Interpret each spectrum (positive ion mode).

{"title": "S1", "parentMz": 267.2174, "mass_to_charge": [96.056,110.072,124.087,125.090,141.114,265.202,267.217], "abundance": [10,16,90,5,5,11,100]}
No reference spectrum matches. Candidate ion formulas, none certain: C14H27N4O+ (91% of fragment height). Fragments with one fitting formula: 141.114 C6H13N4+, 124.087 C6H10N3+, 96.056 C4H6N3+. Retention time: 6.0 min.

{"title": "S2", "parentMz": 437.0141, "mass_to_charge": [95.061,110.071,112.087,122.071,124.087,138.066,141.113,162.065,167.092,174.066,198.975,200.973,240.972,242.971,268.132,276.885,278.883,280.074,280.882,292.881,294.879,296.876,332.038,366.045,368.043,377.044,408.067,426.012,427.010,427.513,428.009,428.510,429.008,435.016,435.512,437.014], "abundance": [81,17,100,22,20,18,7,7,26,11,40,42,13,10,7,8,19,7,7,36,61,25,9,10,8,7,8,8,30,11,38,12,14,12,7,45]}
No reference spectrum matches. Formula: undetermined. Fragments with one fitting formula: 124.087 C6H10N3+, 122.071 C6H8N3+, 112.087 C5H10N3+, 110.071 C5H8N3+, 95.061 C5H7N2+. Commonly read as 110.071 (histidine immonium), though other structures fit. Retention time: 6.1 min.

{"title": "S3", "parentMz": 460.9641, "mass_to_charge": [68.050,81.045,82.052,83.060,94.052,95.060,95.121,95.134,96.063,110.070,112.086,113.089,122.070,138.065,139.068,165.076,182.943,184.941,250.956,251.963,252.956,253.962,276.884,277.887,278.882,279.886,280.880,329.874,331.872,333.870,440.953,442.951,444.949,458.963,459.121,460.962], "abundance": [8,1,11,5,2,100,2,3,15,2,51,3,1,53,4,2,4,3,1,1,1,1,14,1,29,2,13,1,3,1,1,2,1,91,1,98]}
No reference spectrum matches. Formula: undetermined. Fragments with one fitting formula: 95.060 C5H7N2+, 83.060 C4H7N2+, 68.050 C4H6N+. Retention time: 6.1 min.

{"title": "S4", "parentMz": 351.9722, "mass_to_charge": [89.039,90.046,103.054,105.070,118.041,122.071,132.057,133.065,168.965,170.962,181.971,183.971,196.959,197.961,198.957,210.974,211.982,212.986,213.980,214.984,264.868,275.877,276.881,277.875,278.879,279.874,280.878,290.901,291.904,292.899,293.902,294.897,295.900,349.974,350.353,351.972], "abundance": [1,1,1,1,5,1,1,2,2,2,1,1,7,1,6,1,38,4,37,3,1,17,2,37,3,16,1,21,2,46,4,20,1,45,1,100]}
Reads as inorganic or metal-containing ion. Retention time: 6.0 min.

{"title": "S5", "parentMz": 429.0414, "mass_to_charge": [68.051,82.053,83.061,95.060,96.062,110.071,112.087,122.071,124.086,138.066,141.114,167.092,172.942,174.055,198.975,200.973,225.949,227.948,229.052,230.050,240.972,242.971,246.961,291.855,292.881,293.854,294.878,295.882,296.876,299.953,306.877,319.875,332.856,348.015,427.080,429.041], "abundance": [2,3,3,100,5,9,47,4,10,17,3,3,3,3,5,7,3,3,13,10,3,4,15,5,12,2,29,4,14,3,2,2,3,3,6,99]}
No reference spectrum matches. Formula: undetermined. Fragments with one fitting formula: 138.066 C6H8N3O+, 124.086 C6H10N3+, 112.087 C5H10N3+, 110.071 C5H8N3+, 95.060 C5H7N2+. Retention time: 6.0 min.

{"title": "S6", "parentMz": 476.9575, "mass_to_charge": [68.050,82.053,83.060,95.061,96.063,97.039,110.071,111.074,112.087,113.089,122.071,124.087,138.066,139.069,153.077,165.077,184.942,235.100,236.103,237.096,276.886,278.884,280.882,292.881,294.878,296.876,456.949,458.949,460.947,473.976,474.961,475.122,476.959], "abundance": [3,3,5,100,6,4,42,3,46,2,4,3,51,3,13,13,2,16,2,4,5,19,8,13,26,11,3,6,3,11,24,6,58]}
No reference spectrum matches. Formula: undetermined. Fragments with one fitting formula: 138.066 C6H8N3O+, 112.087 C5H10N3+, 110.071 C5H8N3+, 95.061 C5H7N2+. Commonly read as 110.071 (histidine immonium), though other structures fit. Retention time: 6.1 min.

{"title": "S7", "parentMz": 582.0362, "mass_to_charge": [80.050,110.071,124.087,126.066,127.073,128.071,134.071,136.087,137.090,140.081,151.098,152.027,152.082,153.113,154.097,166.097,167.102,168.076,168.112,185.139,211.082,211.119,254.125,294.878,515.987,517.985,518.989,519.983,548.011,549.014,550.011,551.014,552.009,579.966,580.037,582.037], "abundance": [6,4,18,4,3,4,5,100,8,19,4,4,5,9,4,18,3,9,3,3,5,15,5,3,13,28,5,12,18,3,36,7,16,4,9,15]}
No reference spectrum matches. Candidate ion formulas, none certain: C24H15BrF2N7O4+ (87% of fragment height); C19H15FN7O10P2+ (91% of fragment height); C21H15FKN7O8P+ (91% of fragment height). Mass differences fit CH4O to 550.011. Fragments with one fitting formula: 136.087 C7H10N3+, 134.071 C7H8N3+, 124.087 C6H10N3+, 80.050 C5H6N+. Retention time: 6.0 min.

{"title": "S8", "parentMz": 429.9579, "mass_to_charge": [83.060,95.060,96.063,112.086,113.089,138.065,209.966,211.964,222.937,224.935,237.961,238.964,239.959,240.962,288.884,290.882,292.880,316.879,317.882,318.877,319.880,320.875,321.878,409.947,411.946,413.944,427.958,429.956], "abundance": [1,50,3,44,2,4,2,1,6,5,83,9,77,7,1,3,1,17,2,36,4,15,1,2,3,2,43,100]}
Reads as inorganic or metal-containing ion. Retention time: 6.1 min.

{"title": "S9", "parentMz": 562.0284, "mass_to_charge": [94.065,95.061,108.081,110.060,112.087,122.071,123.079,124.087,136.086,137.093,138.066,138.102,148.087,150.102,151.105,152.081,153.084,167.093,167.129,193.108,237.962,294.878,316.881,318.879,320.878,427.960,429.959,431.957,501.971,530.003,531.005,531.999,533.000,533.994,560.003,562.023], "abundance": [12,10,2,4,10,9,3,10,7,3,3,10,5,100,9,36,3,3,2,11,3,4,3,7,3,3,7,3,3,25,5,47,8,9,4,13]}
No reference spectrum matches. Formula: undetermined. Mass differences fit CH4O to 530.003. Fragments with one fitting formula: 152.081 C7H10N3O+, 138.102 C7H12N3+, 124.087 C6H10N3+, 122.071 C6H8N3+, 112.087 C5H10N3+, 95.061 C5H7N2+, 94.065 C6H8N+. Retention time: 6.1 min.

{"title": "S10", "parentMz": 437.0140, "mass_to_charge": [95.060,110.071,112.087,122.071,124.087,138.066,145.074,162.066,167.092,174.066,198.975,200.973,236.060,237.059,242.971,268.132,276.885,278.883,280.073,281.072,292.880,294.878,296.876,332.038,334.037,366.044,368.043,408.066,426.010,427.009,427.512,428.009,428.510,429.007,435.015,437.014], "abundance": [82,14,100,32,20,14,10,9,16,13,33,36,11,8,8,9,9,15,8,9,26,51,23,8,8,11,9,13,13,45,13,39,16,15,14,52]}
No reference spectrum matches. Formula: undetermined. Fragments with one fitting formula: 138.066 C6H8N3O+, 124.087 C6H10N3+, 122.071 C6H8N3+, 112.087 C5H10N3+, 110.071 C5H8N3+, 95.060 C5H7N2+. Retention time: 6.0 min.

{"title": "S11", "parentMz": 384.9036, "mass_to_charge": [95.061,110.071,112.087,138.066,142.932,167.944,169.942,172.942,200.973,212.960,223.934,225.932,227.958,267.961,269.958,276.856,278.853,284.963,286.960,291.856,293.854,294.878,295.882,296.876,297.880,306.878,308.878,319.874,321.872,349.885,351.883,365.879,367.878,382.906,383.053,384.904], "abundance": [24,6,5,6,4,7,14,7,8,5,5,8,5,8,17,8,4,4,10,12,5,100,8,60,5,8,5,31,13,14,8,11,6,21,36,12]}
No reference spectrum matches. Formula: undetermined. Fragments with one fitting formula: 110.071 C5H8N3+, 95.061 C5H7N2+. Retention time: 6.1 min.

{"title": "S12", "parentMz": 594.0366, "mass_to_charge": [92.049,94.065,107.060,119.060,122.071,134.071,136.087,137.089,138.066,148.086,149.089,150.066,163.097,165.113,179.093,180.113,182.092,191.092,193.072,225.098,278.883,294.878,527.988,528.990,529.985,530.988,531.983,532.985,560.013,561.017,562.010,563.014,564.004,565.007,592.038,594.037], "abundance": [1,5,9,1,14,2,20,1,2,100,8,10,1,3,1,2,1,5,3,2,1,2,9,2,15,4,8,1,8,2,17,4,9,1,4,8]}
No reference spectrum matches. Formula: undetermined. Mass differences fit CH4O to 562.010. Fragments with one fitting formula: 136.087 C7H10N3+, 122.071 C6H8N3+, 107.060 C6H7N2+, 94.065 C6H8N+. Retention time: 6.0 min.

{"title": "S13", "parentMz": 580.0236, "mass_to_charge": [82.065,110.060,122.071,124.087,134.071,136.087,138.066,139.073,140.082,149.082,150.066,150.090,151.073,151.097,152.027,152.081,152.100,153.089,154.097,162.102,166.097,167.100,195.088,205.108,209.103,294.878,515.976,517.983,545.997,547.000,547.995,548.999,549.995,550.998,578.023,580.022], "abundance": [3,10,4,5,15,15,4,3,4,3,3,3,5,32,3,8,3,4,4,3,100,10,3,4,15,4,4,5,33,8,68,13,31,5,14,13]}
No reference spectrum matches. Formula: undetermined. Fragments with one fitting formula: 136.087 C7H10N3+, 134.071 C7H8N3+. Retention time: 6.1 min.

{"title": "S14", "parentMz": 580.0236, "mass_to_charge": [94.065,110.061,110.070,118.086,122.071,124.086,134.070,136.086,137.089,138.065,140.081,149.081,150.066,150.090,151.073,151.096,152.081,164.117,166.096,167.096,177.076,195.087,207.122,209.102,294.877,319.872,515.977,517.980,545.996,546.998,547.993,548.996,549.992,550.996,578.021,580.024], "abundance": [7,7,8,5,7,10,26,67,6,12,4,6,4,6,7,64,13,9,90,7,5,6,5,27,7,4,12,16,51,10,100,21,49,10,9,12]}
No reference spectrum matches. Formula: undetermined. Fragments with one fitting formula: 122.071 C6H8N3+, 118.086 C5H12NO2+, 110.061 C6H8NO+, 94.065 C6H8N+. Retention time: 6.1 min.

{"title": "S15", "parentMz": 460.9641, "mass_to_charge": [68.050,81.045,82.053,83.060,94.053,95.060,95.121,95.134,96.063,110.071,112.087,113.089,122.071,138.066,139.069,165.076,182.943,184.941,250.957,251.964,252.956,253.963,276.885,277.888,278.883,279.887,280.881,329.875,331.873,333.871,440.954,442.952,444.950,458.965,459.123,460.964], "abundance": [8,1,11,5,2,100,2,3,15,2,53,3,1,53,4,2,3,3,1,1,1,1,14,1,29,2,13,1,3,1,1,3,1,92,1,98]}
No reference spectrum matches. Formula: undetermined. Fragments with one fitting formula: 112.087 C5H10N3+, 95.060 C5H7N2+, 83.060 C4H7N2+, 68.050 C4H6N+. Retention time: 6.2 min.

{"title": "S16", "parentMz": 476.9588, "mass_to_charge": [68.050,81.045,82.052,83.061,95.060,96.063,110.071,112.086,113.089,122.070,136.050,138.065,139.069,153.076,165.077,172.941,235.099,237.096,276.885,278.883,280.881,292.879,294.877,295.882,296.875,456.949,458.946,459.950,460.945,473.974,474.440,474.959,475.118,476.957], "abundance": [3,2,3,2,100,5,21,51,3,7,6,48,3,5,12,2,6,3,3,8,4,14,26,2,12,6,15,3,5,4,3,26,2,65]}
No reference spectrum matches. Formula: undetermined. Fragments with one fitting formula: 136.050 C6H6N3O+, 112.086 C5H10N3+, 110.071 C5H8N3+, 95.060 C5H7N2+. Commonly read as 110.071 (histidine immonium), though other structures fit. Retention time: 6.1 min.

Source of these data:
Sample origin: Verongula (sponge)
Preparation in this study: Freeze-dried sponge tissue extracted in dichloromethane-methanol 1:1, resuspended in methanol; C18 reversed-phase UPLC, Bruker ImpactII Qq-TOF, positive ESI, data-dependent MS/MS.
Study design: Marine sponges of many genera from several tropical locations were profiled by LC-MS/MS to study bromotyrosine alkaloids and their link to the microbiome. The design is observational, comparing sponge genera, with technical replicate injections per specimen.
Sample: material: frozen sponge tissue; extract: dichloromethane-methanol (1:1); method: C18 reversed phase, positive ESI, Bruker ImpactII Qq-TOF; setting: Florida Keys
Title: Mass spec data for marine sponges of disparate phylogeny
Tags: Marine sponge, Natural products
